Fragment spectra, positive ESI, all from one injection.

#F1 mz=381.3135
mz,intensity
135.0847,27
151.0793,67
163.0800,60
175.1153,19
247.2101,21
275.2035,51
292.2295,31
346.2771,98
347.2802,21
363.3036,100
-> Tentative composition C22H41N2O3+. A better scan would help confirm this. Some main peaks are unassigned, so the spectrum may be mixed. tR 5.3 min.

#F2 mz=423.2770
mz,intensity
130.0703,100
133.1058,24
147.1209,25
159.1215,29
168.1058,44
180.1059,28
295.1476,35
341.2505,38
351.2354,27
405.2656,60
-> Composition C24H39O6+; not identified further. A better scan would help confirm this. Some main peaks are unassigned, so the spectrum may be mixed. tR 5.3 min.

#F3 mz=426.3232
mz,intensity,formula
145.1059,5,
159.1211,5,
213.1681,10,
227.1835,5,
245.1565,7,
355.2664,100,C24H35O2+
356.2694,26,
373.2776,6,C24H37O3+
393.2145,5,
411.2220,13,
-> [M+NH4]+ of C24H40O5; probably cholic acid, CC(CCC(=O)O)C1CCC2C3C(O)CC4CC(O)CCC4(C)C3CC(O)C12C or a near isomer. Likely class: Steroids and steroid derivatives. A better scan would help confirm this. Confidence 0.72. tR 5.4 min.
Ranked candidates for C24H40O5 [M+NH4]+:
- cholic acid, CC(CCC(=O)O)C1CCC2C3C(O)CC4CC(O)CCC4(C)C3CC(O)C12C, p=10%
- 1,3,12-Trihydroxycholan-24-oic acid, CC(CCC(=O)O)C1CCC2C3CCC4CC(O)CC(O)C4(C)C3CC(O)C12C, p=5%
- CC(CCC(=O)O)C1CC(O)C2C3CCC4CC(O)CCC4(C)C3C(O)CC12C, p=3%
- something else, p=82%

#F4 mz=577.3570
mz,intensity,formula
447.2953,1,
505.3364,31,C24H50NaO9+
506.3407,9,
507.3405,1,
577.3570,100,precursor
-> Ion C27H54NaO11+, likely [M+Na]+ of C27H54O11; structure open. Likely class: Organooxygen compounds. Another ion of the same compound would help confirm this. Confidence 0.84. tR 5.5 min.

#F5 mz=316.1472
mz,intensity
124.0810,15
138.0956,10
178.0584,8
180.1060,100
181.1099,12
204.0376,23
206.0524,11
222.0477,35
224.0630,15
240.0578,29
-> Likely calcium adduct ion: CaC13H26NO5+. Confidence 0.51. tR 5.5 min.

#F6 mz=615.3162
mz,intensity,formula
146.0627,6,
180.1060,25,
202.0877,52,C12H12NO2+
303.1721,9,
313.1555,100,
314.1580,17,
315.1703,19,
325.1553,52,
326.1581,10,
615.3173,25,precursor
-> [M+Na]+ of C33H44N4O6; best candidate, uncertain: Urobilinogen, CCC1=C(C)C(Cc2[nH]c(Cc3[nH]c(CC4NC(=O)C(C)=C4CC)c(C)c3CCC(=O)O)c(CCC(=O)O)c2C)NC1=O. Likely class: Tetrapyrroles and derivatives. A better scan would help confirm this. Confidence 0.68. tR 5.5 min.
Ranked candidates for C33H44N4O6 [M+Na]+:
- Urobilinogen, CCC1=C(C)C(Cc2[nH]c(Cc3[nH]c(CC4NC(=O)C(C)=C4CC)c(C)c3CCC(=O)O)c(CCC(=O)O)c2C)NC1=O, p=68%
- CCC1=C(C)C(Cc2[nH]c(Cc3[nH]c(CC4NC(=O)C(CC)=C4C)c(C)c3CCC(=O)O)c(CCC(=O)O)c2C)NC1=O, p=7%
- something else, p=25%

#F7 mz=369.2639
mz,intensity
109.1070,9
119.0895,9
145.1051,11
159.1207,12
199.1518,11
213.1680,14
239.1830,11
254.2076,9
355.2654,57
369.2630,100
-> Tentative composition C21H37O5+. Another ion of the same compound would help confirm this. tR 5.5 min.

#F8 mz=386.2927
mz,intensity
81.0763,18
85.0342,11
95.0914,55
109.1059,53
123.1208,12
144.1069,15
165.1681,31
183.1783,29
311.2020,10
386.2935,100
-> Tentative composition C21H40NO5+. A better scan would help confirm this. Some main peaks are unassigned, so the spectrum may be mixed. tR 5.6 min.

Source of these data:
Organism or sample type: Mus musculus
Mass spectrometer: impact
Extract: 50% methanol
Material: feces
Infection phase: post
Treatment: Trypanosoma cruzi infection (CL+Luc)
Health: Chagas disease (infected)
Time: day 35 post-infection
Latitude and longitude as deposited: 32.84 N, 117.26 W
Method: LC-MS C18 positive ESI, maXis Impact
Keywords: Chagas, fecal, Trypanosoma cruzi
